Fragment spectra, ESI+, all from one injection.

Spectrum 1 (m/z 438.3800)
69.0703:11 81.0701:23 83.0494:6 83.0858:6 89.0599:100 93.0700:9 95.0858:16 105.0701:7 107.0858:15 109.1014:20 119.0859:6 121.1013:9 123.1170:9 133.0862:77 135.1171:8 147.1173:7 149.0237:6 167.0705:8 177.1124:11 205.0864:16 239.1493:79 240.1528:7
C23H52NO6+; most likely C23H48O6 as [M+NH4]+. No structure assigned. Class: Organooxygen compounds. A better scan would help confirm this. tR 383 s.
Candidates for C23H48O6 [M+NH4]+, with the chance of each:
- 2-[2-[2-[2-(2-tridecoxyethoxy)ethoxy]ethoxy]ethoxy]ethanol, CCCCCCCCCCCCCOCCOCCOCCOCCOCCO, p=0.30
- none of these, p=0.70

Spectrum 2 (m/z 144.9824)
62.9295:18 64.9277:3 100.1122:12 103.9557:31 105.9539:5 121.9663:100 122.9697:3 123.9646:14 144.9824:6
Reads as inorganic or metal-containing ion. tR 368 s.

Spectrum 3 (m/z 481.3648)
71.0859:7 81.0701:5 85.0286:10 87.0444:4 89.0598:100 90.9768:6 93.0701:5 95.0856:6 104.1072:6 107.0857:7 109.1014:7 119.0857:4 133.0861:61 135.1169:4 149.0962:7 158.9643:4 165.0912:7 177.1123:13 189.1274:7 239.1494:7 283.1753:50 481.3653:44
C30H50NaO3+; most likely C30H50O3 as [M+Na]+. No structure assigned. A better scan would help confirm this. tR 384 s.
Candidates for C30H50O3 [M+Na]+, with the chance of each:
- CC(=O)C(C)CCCC(C)CCCC(C)CCCC1(C)CCc2c(C)c(O)c(C)c(C)c2O1, p=0.07
- Cc1c(C)c2c(c(C)c1OC=O)CCC(C)(CCCC(C)CCCC(C)CCCC(C)C)O2, p=0.06
- CC(=O)Oc1c(C)c(C)c2c(c1C)CCC(CCCC(C)CCCC(C)CCCC(C)C)O2, p=0.04
- none of these, p=0.83

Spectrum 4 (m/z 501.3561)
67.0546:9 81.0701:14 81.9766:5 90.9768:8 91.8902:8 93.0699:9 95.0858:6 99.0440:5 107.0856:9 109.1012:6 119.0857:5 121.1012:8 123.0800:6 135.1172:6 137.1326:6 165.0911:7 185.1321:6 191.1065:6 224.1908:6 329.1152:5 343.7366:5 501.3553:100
Tentative composition C31H49O5+. A better scan would help confirm this. tR 360 s.

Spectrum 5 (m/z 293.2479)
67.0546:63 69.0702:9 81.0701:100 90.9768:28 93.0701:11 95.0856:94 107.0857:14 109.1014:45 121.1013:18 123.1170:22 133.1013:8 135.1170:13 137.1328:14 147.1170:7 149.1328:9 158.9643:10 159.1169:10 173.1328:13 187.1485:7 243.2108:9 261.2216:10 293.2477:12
Losses from the precursor: CH4O to 261.2216. Peaks explained: 109.1014 C8H13+, 95.0856 C7H11+, 81.0701 C6H9+, 67.0546 C5H7+. Tentatively the lipid FA 18:3 methyl ester (C19H32O2, [M+H]+). tR 368 s.

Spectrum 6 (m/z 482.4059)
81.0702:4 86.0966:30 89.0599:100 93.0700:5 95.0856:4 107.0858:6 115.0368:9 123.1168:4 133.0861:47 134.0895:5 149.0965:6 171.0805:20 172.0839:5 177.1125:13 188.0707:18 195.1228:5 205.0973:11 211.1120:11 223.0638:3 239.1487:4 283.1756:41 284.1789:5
Peaks explained: 283.1756 C12H27O7+, 195.1228 C8H19O5+, 149.0965 C10H13O+, 107.0858 C8H11+, 95.0856 C7H11+, 93.0700 C7H9+. Tentative composition C25H56NO7+. tR 376 s.

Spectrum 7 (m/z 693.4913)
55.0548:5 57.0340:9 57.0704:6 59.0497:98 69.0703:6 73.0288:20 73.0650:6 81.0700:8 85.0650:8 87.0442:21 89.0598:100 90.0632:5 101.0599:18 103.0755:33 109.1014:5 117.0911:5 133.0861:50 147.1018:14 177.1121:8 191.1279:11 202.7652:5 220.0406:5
By mass alone: 133.0861 C6H13O3+, 103.0755 C5H11O2+, 89.0598 C4H9O2+, 87.0442 C4H7O2+, 59.0497 C3H7O+. Formula candidates: C35H69N2O11+ (97% of fragment height). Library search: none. tR 370 s.

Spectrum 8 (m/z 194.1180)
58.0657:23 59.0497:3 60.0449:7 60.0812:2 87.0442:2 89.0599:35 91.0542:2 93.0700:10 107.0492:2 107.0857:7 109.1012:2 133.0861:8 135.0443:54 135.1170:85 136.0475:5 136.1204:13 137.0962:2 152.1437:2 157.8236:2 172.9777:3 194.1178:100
Losses from the precursor: C3H9N to 135.0443. Peaks explained: 135.1170 C10H15+, 135.0443 C8H7O2+. Tentative composition C11H16NO2+. tR 389 s.
Candidates, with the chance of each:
- (3-carboxyphenyl)methyl-trimethylazanium, C[N+](C)(C)Cc1cccc(C(=O)O)c1 as [M]+, p=0.30
- (4-carboxyphenyl)methyl-trimethylazanium, C[N+](C)(C)Cc1ccc(C(=O)O)cc1 as [M]+, p=0.17
- 1,3-Benzodioxolylbutanamine, CCC(N)Cc1ccc2c(c1)OCO2 as [M+H]+, p=0.07
- none of these, p=0.46

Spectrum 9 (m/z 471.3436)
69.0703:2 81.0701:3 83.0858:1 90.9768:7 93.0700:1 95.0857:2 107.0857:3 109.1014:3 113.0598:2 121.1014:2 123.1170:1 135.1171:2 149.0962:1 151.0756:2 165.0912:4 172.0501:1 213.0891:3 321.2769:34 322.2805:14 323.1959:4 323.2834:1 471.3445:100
Tentative composition C28H48NaO4+. A better scan would help confirm this. tR 372 s.

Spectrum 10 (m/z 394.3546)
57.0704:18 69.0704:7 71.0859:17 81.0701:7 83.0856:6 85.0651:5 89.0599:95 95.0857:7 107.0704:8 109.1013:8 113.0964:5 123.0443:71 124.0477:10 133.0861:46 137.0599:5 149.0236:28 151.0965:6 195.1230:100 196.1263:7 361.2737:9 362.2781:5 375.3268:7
C21H48NO5+; most likely C21H44O5 as [M+NH4]+. No structure assigned. Class: Organooxygen compounds. A better scan would help confirm this. tR 383 s.
Candidates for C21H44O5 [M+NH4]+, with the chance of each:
- 2-[2-[2-(2-tridecoxyethoxy)ethoxy]ethoxy]ethanol, CCCCCCCCCCCCCOCCOCCOCCOCCO, p=0.10
- 2-[2-[2-(2-tridecan-7-yloxyethoxy)ethoxy]ethoxy]ethanol, CCCCCCC(CCCCCC)OCCOCCOCCOCCO, p=0.05
- CCCCCCCCCCCC(C)OCCOCCOCCOCCO (in silico), p=0.04
- none of these, p=0.81

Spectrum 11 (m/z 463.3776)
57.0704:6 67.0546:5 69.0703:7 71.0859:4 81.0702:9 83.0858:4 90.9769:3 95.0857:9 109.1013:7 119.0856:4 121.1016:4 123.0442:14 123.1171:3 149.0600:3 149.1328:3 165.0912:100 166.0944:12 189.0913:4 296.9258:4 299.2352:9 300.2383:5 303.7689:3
Main product ions: 165.0912 C10H13O2+, 123.0442 C7H7O2+, 81.0702 C6H9+. C29H51O4+; most likely C29H50O4 as [M+H]+. No structure assigned. Class: Prenol lipids. tR 396 s.
Candidates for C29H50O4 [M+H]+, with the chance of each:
- Cc1c(C)c2c(c(C)c1O)CCC(C)(CCCC(C)CCCC(C)(O)CCCC(C)(C)O)O2, p=0.18
- Cc1c(C)c2c(c(C)c1O)CCC(C)(CCCC(C)CC(O)CC(C)CCCC(C)(C)O)O2, p=0.05
- CC1=C(C)C(=O)C(CCC(C)(O)CCCC(C)CCCC(C)CCCC(C)CO)=C(C)C1=O, p=0.05
- none of these, p=0.72

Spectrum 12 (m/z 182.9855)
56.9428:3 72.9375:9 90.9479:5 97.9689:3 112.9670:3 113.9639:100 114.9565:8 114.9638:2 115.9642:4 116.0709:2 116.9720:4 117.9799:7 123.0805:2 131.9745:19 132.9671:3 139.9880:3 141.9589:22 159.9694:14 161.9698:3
Reads as inorganic or metal-containing ion. tR 382 s.

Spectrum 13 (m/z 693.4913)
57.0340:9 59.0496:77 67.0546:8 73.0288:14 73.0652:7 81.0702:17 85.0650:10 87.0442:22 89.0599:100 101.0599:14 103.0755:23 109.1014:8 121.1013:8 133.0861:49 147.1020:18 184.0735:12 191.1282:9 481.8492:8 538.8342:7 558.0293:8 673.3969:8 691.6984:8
By mass alone: 133.0861 C6H13O3+, 103.0755 C5H11O2+, 89.0599 C4H9O2+, 87.0442 C4H7O2+, 59.0496 C3H7O+. Formula candidates: C35H69N2O11+ (87% of fragment height). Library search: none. tR 359 s.

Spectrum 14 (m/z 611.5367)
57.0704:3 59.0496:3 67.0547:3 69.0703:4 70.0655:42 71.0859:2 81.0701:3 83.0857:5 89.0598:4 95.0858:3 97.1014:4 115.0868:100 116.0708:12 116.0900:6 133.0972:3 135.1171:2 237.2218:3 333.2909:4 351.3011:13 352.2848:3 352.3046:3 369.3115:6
Tentatively 5-amino-2-(9-tridecanoyloxyoctadecanoylamino)pentanoic acid, CCCCCCCCCCCCC(=O)OC(CCCCCCCCC)CCCCCCCC(=O)NC(CCCN)C(=O)O or a related isomer (C36H70N2O5, [M+H]+). Class: Carboxylic acids and derivatives. tR 398 s.

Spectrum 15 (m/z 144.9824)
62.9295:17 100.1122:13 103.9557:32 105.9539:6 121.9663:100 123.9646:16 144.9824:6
Reads as inorganic or metal-containing ion. tR 390 s.

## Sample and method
Species: Mus musculus
MS platform: Q Exactive
Study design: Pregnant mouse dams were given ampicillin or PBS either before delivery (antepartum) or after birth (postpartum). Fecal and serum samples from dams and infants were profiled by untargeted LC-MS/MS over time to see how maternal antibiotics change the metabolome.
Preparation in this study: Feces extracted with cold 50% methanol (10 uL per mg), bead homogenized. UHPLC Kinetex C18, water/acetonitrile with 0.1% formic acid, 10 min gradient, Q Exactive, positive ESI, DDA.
Method: C18 positive mode DDA Q Exactive
Material: feces
Study: Maternal Infant Mouse Antibiotics
Tags: antibiotics, milk
